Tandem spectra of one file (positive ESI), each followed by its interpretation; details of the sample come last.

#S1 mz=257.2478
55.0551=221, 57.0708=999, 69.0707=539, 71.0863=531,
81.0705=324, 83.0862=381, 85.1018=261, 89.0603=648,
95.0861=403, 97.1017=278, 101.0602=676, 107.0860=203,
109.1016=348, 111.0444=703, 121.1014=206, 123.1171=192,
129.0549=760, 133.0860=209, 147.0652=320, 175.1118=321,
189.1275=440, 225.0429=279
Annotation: Small ions: 101.0602 C5H9O2+, 97.1017 C7H13+, 89.0603 C4H9O2+, 85.1018 C6H13+, 83.0862 C6H11+, 71.0863 C5H11+, 69.0707 C5H9+. Commonly read as 89.0603 (polyethylene glycol unit), though other structures fit. tR 897 s.

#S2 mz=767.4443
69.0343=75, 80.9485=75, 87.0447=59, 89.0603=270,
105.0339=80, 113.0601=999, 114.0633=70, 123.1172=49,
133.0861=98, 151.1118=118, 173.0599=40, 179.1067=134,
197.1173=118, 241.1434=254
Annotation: Small ions: 113.0601 C6H9O2+, 89.0603 C4H9O2+, 87.0447 C4H7O2+, 69.0343 C4H5O+. Commonly read as 89.0603 (polyethylene glycol unit), though other structures fit. tR 898 s.

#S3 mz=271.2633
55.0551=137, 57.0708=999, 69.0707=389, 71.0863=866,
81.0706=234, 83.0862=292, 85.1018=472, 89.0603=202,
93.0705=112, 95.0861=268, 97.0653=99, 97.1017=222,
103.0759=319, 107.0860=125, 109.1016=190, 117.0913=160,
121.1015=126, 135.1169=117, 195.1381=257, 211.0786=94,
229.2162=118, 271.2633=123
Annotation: Small ions: 117.0913 C6H13O2+, 103.0759 C5H11O2+, 97.1017 C7H13+, 89.0603 C4H9O2+, 85.1018 C6H13+, 83.0862 C6H11+, 71.0863 C5H11+, 69.0707 C5H9+. Commonly read as 89.0603 (polyethylene glycol unit), though other structures fit. tR 899 s.

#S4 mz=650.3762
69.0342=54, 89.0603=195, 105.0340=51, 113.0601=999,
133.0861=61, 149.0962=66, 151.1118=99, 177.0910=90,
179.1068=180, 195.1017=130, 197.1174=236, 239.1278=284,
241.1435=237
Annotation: Small ions: 113.0601 C6H9O2+, 89.0603 C4H9O2+, 69.0342 C4H5O+. Commonly read as 89.0603 (polyethylene glycol unit), though other structures fit. tR 900 s.

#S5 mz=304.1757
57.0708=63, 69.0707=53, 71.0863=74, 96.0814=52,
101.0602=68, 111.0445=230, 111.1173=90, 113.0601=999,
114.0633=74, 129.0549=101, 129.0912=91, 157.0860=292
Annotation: Small ions: 129.0912 C7H13O2+, 129.0549 C6H9O3+, 113.0601 C6H9O2+, 111.1173 C8H15+, 111.0445 C6H7O2+, 101.0602 C5H9O2+, 96.0814 C6H10N+, 71.0863 C5H11+, 69.0707 C5H9+. tR 900 s.

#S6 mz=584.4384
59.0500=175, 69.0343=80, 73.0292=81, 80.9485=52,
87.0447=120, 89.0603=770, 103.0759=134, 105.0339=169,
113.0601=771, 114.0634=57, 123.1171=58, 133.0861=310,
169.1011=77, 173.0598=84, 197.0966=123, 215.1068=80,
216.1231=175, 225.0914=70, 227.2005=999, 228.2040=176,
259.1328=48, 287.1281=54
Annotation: Small ions: 123.1171 C9H15+, 113.0601 C6H9O2+, 103.0759 C5H11O2+, 89.0603 C4H9O2+, 87.0447 C4H7O2+, 73.0292 C3H5O2+, 69.0343 C4H5O+, 59.0500 C3H7O+. Commonly read as 89.0603 (polyethylene glycol unit), though other structures fit. tR 900 s.

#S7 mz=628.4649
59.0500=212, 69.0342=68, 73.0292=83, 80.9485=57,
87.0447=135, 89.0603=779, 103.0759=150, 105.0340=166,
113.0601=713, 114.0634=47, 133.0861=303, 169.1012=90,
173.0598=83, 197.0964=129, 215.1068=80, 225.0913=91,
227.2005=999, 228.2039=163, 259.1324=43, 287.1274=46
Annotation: Small ions: 113.0601 C6H9O2+, 103.0759 C5H11O2+, 89.0603 C4H9O2+, 87.0447 C4H7O2+, 73.0292 C3H5O2+, 69.0342 C4H5O+, 59.0500 C3H7O+. Commonly read as 89.0603 (polyethylene glycol unit), though other structures fit. tR 901 s.

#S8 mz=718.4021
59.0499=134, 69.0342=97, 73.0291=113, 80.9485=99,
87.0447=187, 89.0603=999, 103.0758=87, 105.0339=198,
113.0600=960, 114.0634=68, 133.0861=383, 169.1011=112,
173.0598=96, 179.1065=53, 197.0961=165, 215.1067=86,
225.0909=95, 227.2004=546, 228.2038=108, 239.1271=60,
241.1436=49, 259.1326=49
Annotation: Small ions: 113.0600 C6H9O2+, 103.0758 C5H11O2+, 89.0603 C4H9O2+, 87.0447 C4H7O2+, 73.0291 C3H5O2+, 69.0342 C4H5O+, 59.0499 C3H7O+. Commonly read as 89.0603 (polyethylene glycol unit), though other structures fit. tR 902 s.

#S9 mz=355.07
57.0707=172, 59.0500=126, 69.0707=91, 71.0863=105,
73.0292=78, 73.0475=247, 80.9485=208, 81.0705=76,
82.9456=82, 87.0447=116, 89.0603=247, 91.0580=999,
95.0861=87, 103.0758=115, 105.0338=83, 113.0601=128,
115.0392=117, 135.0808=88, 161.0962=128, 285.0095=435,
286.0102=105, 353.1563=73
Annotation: Small ions: 135.0808 C9H11O+, 115.0392 C5H7O3+, 113.0601 C6H9O2+, 103.0758 C5H11O2+, 95.0861 C7H11+, 89.0603 C4H9O2+, 87.0447 C4H7O2+, 81.0705 C6H9+, 73.0292 C3H5O2+, 71.0863 C5H11+, 69.0707 C5H9+, 59.0500 C3H7O+. Commonly read as 89.0603 (polyethylene glycol unit), though other structures fit. tR 902 s.

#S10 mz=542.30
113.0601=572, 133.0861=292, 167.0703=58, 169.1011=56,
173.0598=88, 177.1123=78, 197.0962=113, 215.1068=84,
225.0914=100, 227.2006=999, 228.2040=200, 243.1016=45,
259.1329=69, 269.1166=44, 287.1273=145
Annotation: Small ions: 113.0601 C6H9O2+. tR 902 s.

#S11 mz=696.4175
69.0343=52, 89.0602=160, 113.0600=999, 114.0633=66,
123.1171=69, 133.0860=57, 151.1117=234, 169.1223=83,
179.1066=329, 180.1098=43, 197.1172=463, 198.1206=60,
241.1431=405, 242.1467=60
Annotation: Small ions: 123.1171 C9H15+, 113.0600 C6H9O2+, 89.0602 C4H9O2+, 69.0343 C4H5O+. Commonly read as 89.0602 (polyethylene glycol unit), though other structures fit. tR 903 s.

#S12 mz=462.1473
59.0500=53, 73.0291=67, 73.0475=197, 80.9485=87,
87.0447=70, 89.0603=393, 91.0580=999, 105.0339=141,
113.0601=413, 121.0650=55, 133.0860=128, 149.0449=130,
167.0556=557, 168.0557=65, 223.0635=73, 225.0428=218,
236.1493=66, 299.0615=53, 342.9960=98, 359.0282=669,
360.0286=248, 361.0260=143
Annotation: Likely siloxane background ion. tR 903 s.

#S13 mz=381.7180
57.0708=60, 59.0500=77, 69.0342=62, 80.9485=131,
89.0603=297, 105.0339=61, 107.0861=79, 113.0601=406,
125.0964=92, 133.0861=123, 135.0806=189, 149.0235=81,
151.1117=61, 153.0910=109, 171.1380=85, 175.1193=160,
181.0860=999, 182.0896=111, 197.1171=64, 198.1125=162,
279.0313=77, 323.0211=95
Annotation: Small ions: 135.0806 C9H11O+, 125.0964 C8H13O+, 113.0601 C6H9O2+, 107.0861 C8H11+, 89.0603 C4H9O2+, 69.0342 C4H5O+, 59.0500 C3H7O+. Commonly read as 89.0603 (polyethylene glycol unit), though other structures fit. tR 904 s.

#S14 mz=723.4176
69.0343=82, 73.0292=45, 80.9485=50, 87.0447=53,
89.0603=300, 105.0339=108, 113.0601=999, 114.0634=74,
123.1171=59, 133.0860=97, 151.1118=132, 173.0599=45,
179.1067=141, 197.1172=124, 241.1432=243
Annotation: Small ions: 123.1171 C9H15+, 113.0601 C6H9O2+, 89.0603 C4H9O2+, 87.0447 C4H7O2+, 69.0343 C4H5O+. Commonly read as 89.0603 (polyethylene glycol unit), though other structures fit. tR 904 s.

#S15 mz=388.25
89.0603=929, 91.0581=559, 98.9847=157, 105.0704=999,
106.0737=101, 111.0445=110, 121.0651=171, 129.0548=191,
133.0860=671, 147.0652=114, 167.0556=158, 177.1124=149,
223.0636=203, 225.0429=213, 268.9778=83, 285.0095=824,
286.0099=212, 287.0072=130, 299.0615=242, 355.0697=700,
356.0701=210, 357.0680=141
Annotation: Likely magnesium adduct ion: MgC14H37N4O5Na+. tR 905 s.

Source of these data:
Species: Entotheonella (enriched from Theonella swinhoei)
Acquired on: Q Exactive
Data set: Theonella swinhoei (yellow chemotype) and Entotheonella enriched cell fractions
